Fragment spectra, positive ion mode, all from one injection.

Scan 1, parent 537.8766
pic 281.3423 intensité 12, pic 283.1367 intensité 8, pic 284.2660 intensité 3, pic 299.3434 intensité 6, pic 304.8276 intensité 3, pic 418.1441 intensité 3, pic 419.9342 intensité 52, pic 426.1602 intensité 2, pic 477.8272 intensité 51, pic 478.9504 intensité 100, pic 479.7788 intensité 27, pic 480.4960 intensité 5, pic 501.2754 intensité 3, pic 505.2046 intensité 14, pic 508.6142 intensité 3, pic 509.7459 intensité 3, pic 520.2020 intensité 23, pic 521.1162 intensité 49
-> Likely inorganic or metal-containing ion. A better scan would help confirm this. Retention 87.0 min.

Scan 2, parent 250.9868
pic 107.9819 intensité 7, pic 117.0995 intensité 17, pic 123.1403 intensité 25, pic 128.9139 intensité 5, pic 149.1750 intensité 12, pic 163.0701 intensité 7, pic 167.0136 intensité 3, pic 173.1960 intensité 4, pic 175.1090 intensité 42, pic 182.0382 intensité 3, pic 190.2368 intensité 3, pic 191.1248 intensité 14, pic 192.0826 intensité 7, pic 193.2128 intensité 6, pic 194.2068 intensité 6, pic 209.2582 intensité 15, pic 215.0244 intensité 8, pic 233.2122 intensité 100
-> Likely inorganic or metal-containing ion. A better scan would help confirm this. Retention 87.7 min.

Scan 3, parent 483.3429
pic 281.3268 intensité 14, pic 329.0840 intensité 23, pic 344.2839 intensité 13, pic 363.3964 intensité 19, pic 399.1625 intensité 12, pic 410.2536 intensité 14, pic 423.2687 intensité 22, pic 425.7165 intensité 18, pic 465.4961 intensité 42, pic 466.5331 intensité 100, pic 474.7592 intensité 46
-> Ion formula probably C29H48NaO4+. Another ion of the same compound would help confirm this. Retention 87.8 min.

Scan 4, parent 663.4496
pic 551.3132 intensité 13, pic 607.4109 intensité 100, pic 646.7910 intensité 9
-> The ion is C42H64O4P+. A better scan would help confirm this. Retention 87.9 min.

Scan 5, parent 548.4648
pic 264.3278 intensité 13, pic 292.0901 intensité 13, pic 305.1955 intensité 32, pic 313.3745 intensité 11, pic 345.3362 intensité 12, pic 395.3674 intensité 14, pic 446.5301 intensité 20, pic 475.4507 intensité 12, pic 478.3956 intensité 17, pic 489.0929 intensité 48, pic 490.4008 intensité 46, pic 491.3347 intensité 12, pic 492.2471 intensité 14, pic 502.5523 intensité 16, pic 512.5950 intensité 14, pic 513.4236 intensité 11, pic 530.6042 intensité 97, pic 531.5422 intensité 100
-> Ion formula probably C34H62NO4+. A better scan would help confirm this. Retention 88.0 min.

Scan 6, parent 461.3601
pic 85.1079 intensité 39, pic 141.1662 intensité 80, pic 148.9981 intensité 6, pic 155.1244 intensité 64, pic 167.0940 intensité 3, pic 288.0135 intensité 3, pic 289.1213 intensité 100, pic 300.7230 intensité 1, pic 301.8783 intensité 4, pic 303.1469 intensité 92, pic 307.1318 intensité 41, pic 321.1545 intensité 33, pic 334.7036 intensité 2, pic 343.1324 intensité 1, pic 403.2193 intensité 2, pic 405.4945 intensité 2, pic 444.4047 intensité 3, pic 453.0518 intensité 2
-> Ion formula probably C29H49O4+. Another ion of the same compound would help confirm this. Much of the strong signal is not assigned to this ion. Retention 88.4 min.

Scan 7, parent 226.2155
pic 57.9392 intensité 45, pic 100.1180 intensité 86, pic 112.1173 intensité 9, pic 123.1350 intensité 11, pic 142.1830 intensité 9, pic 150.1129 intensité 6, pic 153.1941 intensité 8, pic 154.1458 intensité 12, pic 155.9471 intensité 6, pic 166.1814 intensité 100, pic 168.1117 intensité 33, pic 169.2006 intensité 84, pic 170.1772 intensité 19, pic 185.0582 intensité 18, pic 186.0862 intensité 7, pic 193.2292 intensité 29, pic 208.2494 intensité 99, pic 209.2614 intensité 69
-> Ion formula probably C14H28NO+. Another ion of the same compound would help confirm this. Much of the strong signal is not assigned to this ion. Retention 88.4 min.

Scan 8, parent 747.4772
pic 184.1057 intensité 5, pic 221.1806 intensité 1, pic 301.1200 intensité 18, pic 413.4905 intensité 3, pic 469.4359 intensité 100 <C31H58NaO+>, pic 477.6752 intensité 1, pic 491.7444 intensité 1, pic 560.4867 intensité 2, pic 604.5788 intensité 2, pic 605.8273 intensité 1, pic 606.6922 intensité 9, pic 607.3795 intensité 1, pic 617.5774 intensité 2, pic 648.4844 intensité 2, pic 664.4534 intensité 1, pic 687.5571 intensité 3, pic 729.6670 intensité 2, pic 730.5870 intensité 2
-> Ion formula probably C44H68NaO8+. Retention 88.4 min.

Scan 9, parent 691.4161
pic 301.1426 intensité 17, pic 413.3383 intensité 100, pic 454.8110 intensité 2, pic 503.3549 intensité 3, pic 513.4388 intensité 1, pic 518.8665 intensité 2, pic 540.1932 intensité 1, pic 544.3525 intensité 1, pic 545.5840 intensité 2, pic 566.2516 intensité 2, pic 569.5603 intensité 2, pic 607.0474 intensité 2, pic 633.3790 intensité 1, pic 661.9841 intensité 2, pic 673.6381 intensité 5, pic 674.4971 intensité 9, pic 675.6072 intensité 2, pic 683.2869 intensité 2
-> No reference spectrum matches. Formula candidates: C42H59O8+ (score 0.15, explains 45%). Retention 88.7 min.

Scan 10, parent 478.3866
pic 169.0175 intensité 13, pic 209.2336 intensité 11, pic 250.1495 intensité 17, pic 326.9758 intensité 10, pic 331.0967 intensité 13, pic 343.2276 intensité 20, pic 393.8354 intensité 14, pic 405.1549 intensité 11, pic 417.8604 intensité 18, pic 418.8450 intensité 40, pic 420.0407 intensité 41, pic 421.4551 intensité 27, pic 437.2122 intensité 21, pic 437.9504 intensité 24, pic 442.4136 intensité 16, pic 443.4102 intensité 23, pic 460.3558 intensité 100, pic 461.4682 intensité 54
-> Ion formula probably C29H52NO4+. A better scan would help confirm this. Retention 88.8 min.

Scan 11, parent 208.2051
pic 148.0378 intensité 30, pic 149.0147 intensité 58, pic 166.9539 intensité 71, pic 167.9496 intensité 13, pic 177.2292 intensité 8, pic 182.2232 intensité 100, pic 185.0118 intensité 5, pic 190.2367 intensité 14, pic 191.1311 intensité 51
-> Ion formula probably C14H26N+. Much of the strong signal is not assigned to this ion. Retention 89.0 min.

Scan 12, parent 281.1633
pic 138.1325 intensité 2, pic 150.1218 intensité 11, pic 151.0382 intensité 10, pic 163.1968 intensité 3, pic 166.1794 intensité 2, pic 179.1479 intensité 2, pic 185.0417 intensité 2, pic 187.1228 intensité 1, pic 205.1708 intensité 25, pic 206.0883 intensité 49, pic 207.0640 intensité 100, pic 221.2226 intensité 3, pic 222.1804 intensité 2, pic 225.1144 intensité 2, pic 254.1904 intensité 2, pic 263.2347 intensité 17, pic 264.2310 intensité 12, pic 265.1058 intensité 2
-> Ion formula probably C18H21N2O+. Much of the strong signal is not assigned to this ion. Retention 89.0 min.

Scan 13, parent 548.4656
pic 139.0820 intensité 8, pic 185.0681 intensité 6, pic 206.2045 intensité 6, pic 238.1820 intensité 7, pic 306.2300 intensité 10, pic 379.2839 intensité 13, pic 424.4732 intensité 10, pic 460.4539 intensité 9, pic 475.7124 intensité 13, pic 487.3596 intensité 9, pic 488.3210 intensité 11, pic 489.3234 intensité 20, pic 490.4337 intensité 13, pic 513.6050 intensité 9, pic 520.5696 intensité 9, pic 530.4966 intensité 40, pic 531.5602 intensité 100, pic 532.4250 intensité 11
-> Ion formula probably C34H62NO4+. A better scan would help confirm this. Much of the strong signal is not assigned to this ion. Retention 89.1 min.

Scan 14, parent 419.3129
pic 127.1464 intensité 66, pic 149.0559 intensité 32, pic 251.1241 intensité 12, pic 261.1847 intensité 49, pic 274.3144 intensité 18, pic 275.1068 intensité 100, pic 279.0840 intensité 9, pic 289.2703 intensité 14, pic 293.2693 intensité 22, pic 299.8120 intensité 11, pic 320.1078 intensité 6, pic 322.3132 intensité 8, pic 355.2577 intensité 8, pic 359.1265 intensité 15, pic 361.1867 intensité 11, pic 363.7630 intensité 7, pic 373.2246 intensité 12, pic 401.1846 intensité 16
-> Ion formula probably C26H43O4+. Much of the strong signal is not assigned to this ion. Retention 89.2 min.

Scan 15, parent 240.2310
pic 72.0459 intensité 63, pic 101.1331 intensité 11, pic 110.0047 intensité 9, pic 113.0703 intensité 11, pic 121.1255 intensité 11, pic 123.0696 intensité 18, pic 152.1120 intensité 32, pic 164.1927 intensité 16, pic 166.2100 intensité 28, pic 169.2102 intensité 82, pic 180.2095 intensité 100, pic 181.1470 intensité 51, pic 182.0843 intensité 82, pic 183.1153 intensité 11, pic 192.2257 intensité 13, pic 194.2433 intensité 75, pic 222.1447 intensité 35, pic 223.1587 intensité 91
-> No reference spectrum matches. Formula: undetermined. Neutral losses: C2H4O2 to 180.2095. Retention 89.4 min.

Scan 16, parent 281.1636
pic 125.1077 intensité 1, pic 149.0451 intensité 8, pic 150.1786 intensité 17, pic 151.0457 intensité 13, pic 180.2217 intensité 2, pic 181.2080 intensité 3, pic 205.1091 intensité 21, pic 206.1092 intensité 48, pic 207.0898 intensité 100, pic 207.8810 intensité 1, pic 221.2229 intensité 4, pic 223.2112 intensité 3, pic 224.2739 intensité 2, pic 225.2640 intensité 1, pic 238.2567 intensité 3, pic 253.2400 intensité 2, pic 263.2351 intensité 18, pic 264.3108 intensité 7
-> Likely formula C18H20N2O ([M+H]+, ion C18H21N2O+). Retention 90.1 min.

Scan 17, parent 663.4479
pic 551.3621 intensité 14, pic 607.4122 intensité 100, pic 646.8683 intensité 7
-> The ion is C42H64O4P+. A better scan would help confirm this. Retention 90.1 min.

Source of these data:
Sample origin: Homo sapiens
Instrument: LTQ Orbitrap Velos
Study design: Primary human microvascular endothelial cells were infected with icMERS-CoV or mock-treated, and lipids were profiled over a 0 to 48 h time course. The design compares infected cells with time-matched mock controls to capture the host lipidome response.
Sample: extract: MPLEx chloroform phase (lipids); method: lipidomics, positive mode, HSS T3 column, LTQ Orbitrap Velos; treatment: mock infection; material: primary human microvascular endothelial cells; time: 48 h
Dataset: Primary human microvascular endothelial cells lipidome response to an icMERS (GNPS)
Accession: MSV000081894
